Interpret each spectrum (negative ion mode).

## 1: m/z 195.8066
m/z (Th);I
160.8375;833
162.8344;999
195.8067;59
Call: Likely inorganic or metal-containing ion. (p = 0.80). RT 0.1 min. Collision energy 13.2.

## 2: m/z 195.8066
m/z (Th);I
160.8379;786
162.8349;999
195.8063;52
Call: Likely inorganic or metal-containing ion. (p = 0.80). RT 0.9 min. Collision energy 13.2.

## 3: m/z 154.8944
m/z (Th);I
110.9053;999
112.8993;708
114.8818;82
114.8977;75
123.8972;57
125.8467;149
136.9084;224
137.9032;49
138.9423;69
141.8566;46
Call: Likely inorganic or metal-containing ion. (p = 0.80). RT 1.0 min. Collision energy 10.

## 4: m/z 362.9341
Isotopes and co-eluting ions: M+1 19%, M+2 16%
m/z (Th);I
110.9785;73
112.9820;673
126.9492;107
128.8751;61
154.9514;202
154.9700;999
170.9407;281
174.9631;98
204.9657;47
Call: Likely inorganic or metal-containing ion. (p = 0.80). RT 1.1 min. Collision energy 27.

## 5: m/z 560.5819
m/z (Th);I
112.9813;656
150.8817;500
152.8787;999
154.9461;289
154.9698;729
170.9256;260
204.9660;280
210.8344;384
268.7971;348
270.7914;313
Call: Likely inorganic or metal-containing ion. (p = 0.80). RT 1.1 min. Collision energy 42.

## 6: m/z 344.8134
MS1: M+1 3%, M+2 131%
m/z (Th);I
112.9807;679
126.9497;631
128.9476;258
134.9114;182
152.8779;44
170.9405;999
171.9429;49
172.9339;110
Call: Likely inorganic or metal-containing ion. (p = 0.80). RT 1.1 min. Collision energy 25.

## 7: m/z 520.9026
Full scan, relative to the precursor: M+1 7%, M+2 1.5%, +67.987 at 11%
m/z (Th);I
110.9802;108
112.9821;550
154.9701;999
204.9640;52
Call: Likely inorganic or metal-containing ion. (p = 0.80). RT 1.1 min. Collision energy 39.

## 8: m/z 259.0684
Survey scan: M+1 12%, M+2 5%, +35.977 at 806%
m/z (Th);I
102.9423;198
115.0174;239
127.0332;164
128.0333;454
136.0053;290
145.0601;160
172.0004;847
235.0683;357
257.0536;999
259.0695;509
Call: Formula candidates: C6H16N2O7P- (56% of fragment height). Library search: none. RT 1.2 min. Collision energy 18.

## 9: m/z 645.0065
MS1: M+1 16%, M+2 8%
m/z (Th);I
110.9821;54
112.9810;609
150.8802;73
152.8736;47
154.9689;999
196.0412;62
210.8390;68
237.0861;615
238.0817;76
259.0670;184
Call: Likely inorganic or metal-containing ion. (p = 0.80). RT 1.2 min. Collision energy 49.

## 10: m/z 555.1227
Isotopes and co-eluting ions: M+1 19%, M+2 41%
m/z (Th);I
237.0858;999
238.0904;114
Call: Formula candidates: C26H23N2O12- (85% of fragment height). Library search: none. RT 1.3 min. Collision energy 42.

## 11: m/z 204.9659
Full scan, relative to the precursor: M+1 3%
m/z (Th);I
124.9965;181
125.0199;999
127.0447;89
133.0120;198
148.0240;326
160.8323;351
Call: Ion formula probably C2H7O7P2-. Much of the strong signal is not assigned to this ion. RT 1.3 min. Collision energy 14.

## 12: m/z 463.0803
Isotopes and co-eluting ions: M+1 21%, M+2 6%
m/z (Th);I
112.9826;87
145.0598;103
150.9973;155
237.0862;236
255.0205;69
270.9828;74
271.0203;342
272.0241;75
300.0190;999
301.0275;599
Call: Losses from the precursor: C6H10O5 to 301.0275. No confident formula. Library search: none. RT 1.4 min. Collision energy 35.

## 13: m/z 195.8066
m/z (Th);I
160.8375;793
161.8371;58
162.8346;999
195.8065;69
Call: Likely inorganic or metal-containing ion. (p = 0.80). RT 1.9 min. Collision energy 13.2.

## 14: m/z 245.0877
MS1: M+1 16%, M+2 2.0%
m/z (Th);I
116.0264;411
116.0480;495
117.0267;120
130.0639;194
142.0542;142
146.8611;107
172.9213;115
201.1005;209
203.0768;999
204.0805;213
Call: Losses from the precursor: C2H2O to 203.0768. No confident formula. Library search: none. RT 1.9 min. Collision energy 17.

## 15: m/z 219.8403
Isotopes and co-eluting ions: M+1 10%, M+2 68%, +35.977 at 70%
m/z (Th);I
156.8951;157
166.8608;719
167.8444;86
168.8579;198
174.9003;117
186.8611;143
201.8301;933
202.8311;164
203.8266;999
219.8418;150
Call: Likely inorganic or metal-containing ion. (p = 0.80). RT 1.9 min. Collision energy 15.

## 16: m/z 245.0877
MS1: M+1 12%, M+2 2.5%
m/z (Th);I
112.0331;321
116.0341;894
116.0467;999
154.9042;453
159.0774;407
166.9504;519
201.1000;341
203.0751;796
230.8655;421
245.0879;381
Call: Losses from the precursor: C5H7NO3 to 116.0467. No confident formula. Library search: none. RT 2.3 min. Collision energy 17.

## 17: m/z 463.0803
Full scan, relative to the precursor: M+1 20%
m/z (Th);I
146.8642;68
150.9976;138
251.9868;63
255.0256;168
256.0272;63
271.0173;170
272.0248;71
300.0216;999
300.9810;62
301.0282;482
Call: Losses from the precursor: C6H10O5 to 301.0282. Formula candidates: C17H23N2O9S2- (93% of fragment height). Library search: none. RT 2.6 min. Collision energy 35.

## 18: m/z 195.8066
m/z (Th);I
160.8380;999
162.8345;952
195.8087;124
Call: Likely inorganic or metal-containing ion. (p = 0.80). RT 2.7 min. Collision energy 13.2.

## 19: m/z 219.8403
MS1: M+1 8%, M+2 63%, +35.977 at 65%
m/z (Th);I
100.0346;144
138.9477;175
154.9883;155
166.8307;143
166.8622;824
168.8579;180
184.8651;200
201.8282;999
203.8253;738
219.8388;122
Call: Likely inorganic or metal-containing ion. This scan alone may not settle the call. (p = 0.78). RT 2.7 min. Collision energy 15.

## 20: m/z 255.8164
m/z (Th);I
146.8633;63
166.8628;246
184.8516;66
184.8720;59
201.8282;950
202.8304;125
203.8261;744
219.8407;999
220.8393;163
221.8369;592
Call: Likely inorganic or metal-containing ion. (p = 0.80). RT 2.8 min. Collision energy 18.

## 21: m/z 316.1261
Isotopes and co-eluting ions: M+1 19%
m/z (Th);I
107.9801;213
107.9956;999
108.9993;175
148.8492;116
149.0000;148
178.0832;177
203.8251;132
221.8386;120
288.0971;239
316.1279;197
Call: Formula candidates: C16H18N3O4- (28% of fragment height). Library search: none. RT 3.1 min. Collision energy 23.

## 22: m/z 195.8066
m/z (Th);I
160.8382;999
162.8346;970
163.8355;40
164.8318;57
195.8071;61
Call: Likely inorganic or metal-containing ion. (p = 0.80). RT 3.4 min. Collision energy 13.2.

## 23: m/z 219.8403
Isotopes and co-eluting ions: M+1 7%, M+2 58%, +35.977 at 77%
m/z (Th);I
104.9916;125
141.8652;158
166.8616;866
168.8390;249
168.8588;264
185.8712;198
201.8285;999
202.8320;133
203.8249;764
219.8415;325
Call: Likely inorganic or metal-containing ion. (p = 0.80). RT 3.4 min. Collision energy 15.

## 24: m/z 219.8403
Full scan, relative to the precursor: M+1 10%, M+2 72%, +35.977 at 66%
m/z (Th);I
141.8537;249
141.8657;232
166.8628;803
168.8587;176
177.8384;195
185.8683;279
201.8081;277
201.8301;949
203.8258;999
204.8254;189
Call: Likely inorganic or metal-containing ion. This scan alone may not settle the call. (p = 0.78). RT 3.8 min. Collision energy 15.

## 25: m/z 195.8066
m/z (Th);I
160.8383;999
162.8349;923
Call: Likely inorganic or metal-containing ion. (p = 0.80). RT 4.0 min. Collision energy 13.2.

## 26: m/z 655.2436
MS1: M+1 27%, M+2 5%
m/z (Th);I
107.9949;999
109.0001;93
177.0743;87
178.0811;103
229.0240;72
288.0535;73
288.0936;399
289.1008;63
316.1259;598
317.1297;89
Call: Formula candidates: C25H43N4O14S- (100% of fragment height). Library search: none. RT 4.1 min. Collision energy 50.

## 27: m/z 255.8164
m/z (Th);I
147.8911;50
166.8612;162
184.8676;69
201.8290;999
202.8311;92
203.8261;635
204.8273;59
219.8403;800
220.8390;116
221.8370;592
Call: Likely inorganic or metal-containing ion. (p = 0.80). RT 4.4 min. Collision energy 18.

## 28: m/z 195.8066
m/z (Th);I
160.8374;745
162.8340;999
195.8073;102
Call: Likely inorganic or metal-containing ion. (p = 0.80). RT 4.6 min. Collision energy 13.2.

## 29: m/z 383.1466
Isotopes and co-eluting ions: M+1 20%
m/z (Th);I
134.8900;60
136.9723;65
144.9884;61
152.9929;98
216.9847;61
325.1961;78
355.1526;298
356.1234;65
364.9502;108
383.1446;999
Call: Ion formula probably C22H23O6-. RT 4.9 min. Collision energy 28.

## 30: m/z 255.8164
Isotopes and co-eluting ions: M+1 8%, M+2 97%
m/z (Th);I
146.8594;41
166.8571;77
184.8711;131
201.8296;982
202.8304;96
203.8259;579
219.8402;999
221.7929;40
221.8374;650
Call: Likely inorganic or metal-containing ion. (p = 0.80). RT 4.9 min. Collision energy 18.

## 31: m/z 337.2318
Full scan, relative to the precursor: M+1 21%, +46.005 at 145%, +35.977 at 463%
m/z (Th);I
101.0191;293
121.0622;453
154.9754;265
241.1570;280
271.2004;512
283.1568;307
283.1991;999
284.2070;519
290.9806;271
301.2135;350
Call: Losses from the precursor: 3 H2O to 283.1991. Formula candidates: C15H33N2O6- (22% of fragment height). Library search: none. RT 5.1 min. Collision energy 25.

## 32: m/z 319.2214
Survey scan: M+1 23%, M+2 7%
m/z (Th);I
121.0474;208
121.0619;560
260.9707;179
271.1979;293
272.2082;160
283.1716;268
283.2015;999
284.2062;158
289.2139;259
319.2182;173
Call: Losses from the precursor: 2 H2O to 283.2015. No confident formula. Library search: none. RT 5.1 min. Collision energy 23.

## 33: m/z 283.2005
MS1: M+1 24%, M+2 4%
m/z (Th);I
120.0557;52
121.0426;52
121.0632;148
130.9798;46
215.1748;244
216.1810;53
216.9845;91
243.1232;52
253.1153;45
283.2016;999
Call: No confident formula. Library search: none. RT 5.1 min. Collision energy 20.

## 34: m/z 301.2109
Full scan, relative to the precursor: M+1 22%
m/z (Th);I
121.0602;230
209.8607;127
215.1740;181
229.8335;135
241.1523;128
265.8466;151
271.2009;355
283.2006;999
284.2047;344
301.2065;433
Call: Losses from the precursor: H2O to 283.2006, CH2O to 271.2009. No confident formula. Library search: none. RT 5.2 min. Collision energy 22.

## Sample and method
Organism: Homo sapiens
Mass spectrometer: Agilent 6550 QTOF
Preparation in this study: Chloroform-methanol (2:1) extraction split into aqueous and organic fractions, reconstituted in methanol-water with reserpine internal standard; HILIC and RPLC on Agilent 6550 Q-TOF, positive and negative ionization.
Clinical group: unexplained infertility
Material: follicular fluid
Method: RPLC negative mode
Sample: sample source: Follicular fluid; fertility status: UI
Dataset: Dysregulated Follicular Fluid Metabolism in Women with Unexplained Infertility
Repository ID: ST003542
